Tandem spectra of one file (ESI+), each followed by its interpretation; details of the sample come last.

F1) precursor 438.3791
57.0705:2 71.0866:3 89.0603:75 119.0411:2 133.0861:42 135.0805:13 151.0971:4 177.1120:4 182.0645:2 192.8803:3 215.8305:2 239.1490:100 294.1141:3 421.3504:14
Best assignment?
Ion C23H52NO6+, likely [M+NH4]+ of C23H48O6; structure open. (p = 0.87). Eluted at 397 s.
Chance of each structure for C23H48O6 [M+NH4]+: 2-[2-[2-[2-(2-tridecoxyethoxy)ethoxy]ethoxy]ethoxy]ethanol, CCCCCCCCCCCCCOCCOCCOCCOCCOCCO, p=0.20 | CCCCCCCCCCCC(C)OCCOCCOCCOCCOCCO (in silico), p=0.11 | other, p=0.69
Annotated peaks: m/z 135.0805 C9H11O+ | m/z 151.0971 C6H15O4+ | m/z 239.1490 C10H23O6+ loss of C13H29N

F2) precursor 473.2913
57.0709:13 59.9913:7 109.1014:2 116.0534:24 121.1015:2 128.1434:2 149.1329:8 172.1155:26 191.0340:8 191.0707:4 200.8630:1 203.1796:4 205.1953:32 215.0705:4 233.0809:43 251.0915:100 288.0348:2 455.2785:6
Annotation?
Ion C28H41O6+, likely [M+H]+ of C28H40O6; structure open. (p = 0.70). Eluted at 401 s.
Chance of each structure for C28H40O6 [M+H]+: CC(C)CC(=O)c1c(O)c(C=O)c(O)c(CC2(C)CCC3C2C2C(CCC3(C)O)C2(C)C)c1O, p=0.08 | CC(C)CC(=O)c1c(O)c(C=O)c(O)c(CC2(C)CCC3C2=CC(C(C)(C)O)CCC3C)c1O, p=0.06 | CC(C)CC(=O)c1c(O)c(C=O)c(O)c(CC2CCC(C)(O)C3C4C(CCC23C)C4(C)C)c1O, p=0.03 | other, p=0.83
Annotated peaks: m/z 57.0709 C4H9+ | m/z 149.1329 C11H17+ | m/z 191.0340 C10H7O4+ | m/z 205.1953 C15H25+ | m/z 233.0809 C13H13O4+ | m/z 251.0915 C13H15O5+ | m/z 455.2785 C28H39O5+ loss of H2O

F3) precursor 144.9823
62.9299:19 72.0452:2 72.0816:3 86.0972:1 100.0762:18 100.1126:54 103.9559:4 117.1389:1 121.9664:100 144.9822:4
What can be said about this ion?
Reads as inorganic or metal-containing ion. A better scan would help confirm this. (p = 0.78). Eluted at 402 s.

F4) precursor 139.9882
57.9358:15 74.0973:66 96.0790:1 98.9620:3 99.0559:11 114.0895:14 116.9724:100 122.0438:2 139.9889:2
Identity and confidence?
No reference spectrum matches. No confident formula. Eluted at 404 s.

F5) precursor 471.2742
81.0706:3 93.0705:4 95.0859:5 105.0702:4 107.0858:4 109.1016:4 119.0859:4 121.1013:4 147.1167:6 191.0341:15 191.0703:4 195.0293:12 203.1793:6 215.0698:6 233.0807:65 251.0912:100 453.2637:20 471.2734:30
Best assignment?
Ion C28H39O6+, likely [M+H]+ of C28H38O6; structure open. (p = 0.74). Eluted at 391 s.
Annotated peaks: m/z 95.0859 C7H11+ | m/z 105.0702 C8H9+ | m/z 121.1013 C9H13+ | m/z 147.1167 C11H15+ | m/z 191.0341 C10H7O4+ | m/z 195.0293 C9H7O5+ | m/z 203.1793 C15H23+ | m/z 215.0698 C13H11O3+ | m/z 233.0807 C13H13O4+ | m/z 251.0912 C13H15O5+ | m/z 453.2637 C28H37O5+ loss of H2O | m/z 471.2734 precursor

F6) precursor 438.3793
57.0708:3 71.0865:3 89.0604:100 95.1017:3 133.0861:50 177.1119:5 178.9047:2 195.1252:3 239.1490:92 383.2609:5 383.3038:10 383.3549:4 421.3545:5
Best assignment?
Ion C23H52NO6+, likely [M+NH4]+ of C23H48O6; structure open. Likely class: Organooxygen compounds. (p = 0.88). Eluted at 404 s.
Chance of each structure for C23H48O6 [M+NH4]+: 2-[2-[2-[2-(2-tridecoxyethoxy)ethoxy]ethoxy]ethoxy]ethanol, CCCCCCCCCCCCCOCCOCCOCCOCCOCCO, p=0.20 | CCCCCCCCCCCC(C)OCCOCCOCCOCCOCCO (in silico), p=0.11 | other, p=0.69
Annotated peaks: m/z 239.1490 C10H23O6+ loss of C13H29N | m/z 421.3545 C23H49O6+ loss of NH3

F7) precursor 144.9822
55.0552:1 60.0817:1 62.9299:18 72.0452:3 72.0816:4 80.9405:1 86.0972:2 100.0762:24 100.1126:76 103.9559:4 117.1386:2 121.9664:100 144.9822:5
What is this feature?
Reads as inorganic or metal-containing ion. A better scan would help confirm this. (p = 0.78). Eluted at 395 s.

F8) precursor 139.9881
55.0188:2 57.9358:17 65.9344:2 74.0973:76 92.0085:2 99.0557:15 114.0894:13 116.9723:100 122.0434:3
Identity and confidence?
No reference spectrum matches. No confident formula. Eluted at 402 s.

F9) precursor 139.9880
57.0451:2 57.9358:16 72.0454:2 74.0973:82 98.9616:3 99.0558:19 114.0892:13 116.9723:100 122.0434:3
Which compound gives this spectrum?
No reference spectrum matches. No confident formula. Eluted at 398 s.

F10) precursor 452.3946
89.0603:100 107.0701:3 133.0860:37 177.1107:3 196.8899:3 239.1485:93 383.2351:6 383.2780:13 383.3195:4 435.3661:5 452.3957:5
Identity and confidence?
Likely CCCCCCCCCCCCCCOCCOCCOCCOCCOCCO or a close isomer (C24H50O6, [M+NH4]+). (p = 0.74). Eluted at 394 s.
Chance of each structure for C24H50O6 [M+NH4]+: CCCCCCCCCCCCCCOCCOCCOCCOCCOCCO, p=0.74 | other, p=0.26
Annotated peaks: m/z 239.1485 C10H23O6+ | m/z 452.3957 precursor

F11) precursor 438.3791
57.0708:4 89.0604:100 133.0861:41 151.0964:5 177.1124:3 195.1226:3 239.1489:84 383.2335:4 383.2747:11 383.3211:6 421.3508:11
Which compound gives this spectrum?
Ion C23H52NO6+, likely [M+NH4]+ of C23H48O6; structure open. (p = 0.87). Eluted at 399 s.
Chance of each structure for C23H48O6 [M+NH4]+: 2-[2-[2-[2-(2-tridecoxyethoxy)ethoxy]ethoxy]ethoxy]ethanol, CCCCCCCCCCCCCOCCOCCOCCOCCOCCO, p=0.20 | CCCCCCCCCCCC(C)OCCOCCOCCOCCOCCO (in silico), p=0.11 | other, p=0.69
Annotated peaks: m/z 151.0964 C6H15O4+ | m/z 239.1489 C10H23O6+ loss of C13H29N

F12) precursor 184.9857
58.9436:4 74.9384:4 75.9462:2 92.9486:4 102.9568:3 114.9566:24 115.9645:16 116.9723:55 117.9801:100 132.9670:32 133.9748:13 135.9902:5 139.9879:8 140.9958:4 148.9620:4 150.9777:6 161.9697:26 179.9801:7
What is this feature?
Reads as inorganic or metal-containing ion. (p = 0.80). Eluted at 398 s.

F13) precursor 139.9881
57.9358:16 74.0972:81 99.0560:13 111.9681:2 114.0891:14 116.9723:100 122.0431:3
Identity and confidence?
Reads as inorganic or metal-containing ion. A better scan would help confirm this. (p = 0.78). Eluted at 392 s.

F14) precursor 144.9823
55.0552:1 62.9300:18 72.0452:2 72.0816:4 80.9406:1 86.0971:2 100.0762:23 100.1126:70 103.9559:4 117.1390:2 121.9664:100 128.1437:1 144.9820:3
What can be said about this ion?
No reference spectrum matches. No confident formula. Eluted at 392 s.

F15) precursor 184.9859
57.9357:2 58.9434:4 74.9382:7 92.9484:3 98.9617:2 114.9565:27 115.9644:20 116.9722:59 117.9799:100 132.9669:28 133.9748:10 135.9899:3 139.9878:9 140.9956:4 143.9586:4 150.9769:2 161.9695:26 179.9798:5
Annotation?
Reads as inorganic or metal-containing ion. (p = 0.80). Eluted at 391 s.

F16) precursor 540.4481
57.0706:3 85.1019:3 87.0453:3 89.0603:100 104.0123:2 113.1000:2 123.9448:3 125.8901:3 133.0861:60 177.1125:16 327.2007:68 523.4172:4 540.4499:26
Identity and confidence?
Tentatively CCCCCCCCCCCCCCOCCOCCOCCOCCOCCOCCOCCO or a related isomer (C28H58O8, [M+NH4]+). Likely class: Organooxygen compounds. (p = 0.61). Eluted at 396 s.
Chance of each structure for C28H58O8 [M+NH4]+: CCCCCCCCCCCCCCOCCOCCOCCOCCOCCOCCOCCO, p=0.61 | other, p=0.39
Annotated peaks: m/z 327.2007 C14H31O8+ | m/z 540.4499 precursor

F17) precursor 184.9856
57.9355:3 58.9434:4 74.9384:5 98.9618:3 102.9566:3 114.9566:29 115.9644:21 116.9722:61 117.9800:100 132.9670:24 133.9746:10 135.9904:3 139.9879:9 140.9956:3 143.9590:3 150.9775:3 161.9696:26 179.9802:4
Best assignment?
Reads as inorganic or metal-containing ion. (p = 0.80). Eluted at 403 s.

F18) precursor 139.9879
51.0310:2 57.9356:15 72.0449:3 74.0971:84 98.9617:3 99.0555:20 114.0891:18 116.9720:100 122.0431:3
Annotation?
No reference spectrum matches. No confident formula. Eluted at 395 s.

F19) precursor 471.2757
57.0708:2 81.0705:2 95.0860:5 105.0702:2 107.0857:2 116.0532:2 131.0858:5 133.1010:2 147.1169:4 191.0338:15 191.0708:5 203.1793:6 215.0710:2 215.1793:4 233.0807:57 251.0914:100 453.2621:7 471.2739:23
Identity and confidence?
Ion C28H39O6+, likely [M+H]+ of C28H38O6; structure open. (p = 0.74). Eluted at 399 s.
Annotated peaks: m/z 95.0860 C7H11+ | m/z 131.0858 C10H11+ | m/z 147.1169 C11H15+ | m/z 191.0338 C10H7O4+ | m/z 191.0708 C11H11O3+ | m/z 203.1793 C15H23+ | m/z 215.1793 C16H23+ | m/z 233.0807 C13H13O4+ | m/z 251.0914 C13H15O5+ | m/z 471.2739 precursor

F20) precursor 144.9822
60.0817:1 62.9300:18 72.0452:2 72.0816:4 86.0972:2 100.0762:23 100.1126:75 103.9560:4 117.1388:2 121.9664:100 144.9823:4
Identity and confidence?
Reads as inorganic or metal-containing ion. A better scan would help confirm this. (p = 0.78). Eluted at 397 s.

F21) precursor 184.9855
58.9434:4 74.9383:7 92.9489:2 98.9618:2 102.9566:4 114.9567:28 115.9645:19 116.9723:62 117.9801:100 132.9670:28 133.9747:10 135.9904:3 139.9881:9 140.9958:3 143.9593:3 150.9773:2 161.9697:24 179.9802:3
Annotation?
Reads as inorganic or metal-containing ion. (p = 0.80). Eluted at 396 s.

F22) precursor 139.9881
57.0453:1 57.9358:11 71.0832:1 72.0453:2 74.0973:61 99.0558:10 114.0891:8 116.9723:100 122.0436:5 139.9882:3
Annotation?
Reads as inorganic or metal-containing ion. A better scan would help confirm this. (p = 0.78). Eluted at 389 s.

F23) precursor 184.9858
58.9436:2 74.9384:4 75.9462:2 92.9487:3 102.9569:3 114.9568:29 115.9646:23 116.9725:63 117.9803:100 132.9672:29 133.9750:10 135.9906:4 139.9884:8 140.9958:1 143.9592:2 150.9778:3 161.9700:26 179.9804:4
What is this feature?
Reads as inorganic or metal-containing ion. (p = 0.80). Eluted at 401 s.

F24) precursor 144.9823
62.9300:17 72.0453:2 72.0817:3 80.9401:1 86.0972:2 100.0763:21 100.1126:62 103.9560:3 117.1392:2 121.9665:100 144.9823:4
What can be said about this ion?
Reads as inorganic or metal-containing ion. A better scan would help confirm this. (p = 0.78). Eluted at 400 s.

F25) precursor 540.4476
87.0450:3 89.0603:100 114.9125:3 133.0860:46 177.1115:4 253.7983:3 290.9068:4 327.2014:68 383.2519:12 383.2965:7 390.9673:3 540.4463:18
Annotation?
Tentatively CCCCCCCCCCCCCCOCCOCCOCCOCCOCCOCCOCCO or a related isomer (C28H58O8, [M+NH4]+). (p = 0.60). Eluted at 393 s.
Chance of each structure for C28H58O8 [M+NH4]+: CCCCCCCCCCCCCCOCCOCCOCCOCCOCCOCCOCCO, p=0.60 | other, p=0.40
Annotated peaks: m/z 327.2014 C14H31O8+ | m/z 540.4463 precursor

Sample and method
Species: Eucalyptus camaldulensis
Acquired on: Q Exactive
Material: leaves
Method: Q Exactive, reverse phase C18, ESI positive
Extract: ethyl acetate (100%)
Title: sdiv ecometabolomics toydataset
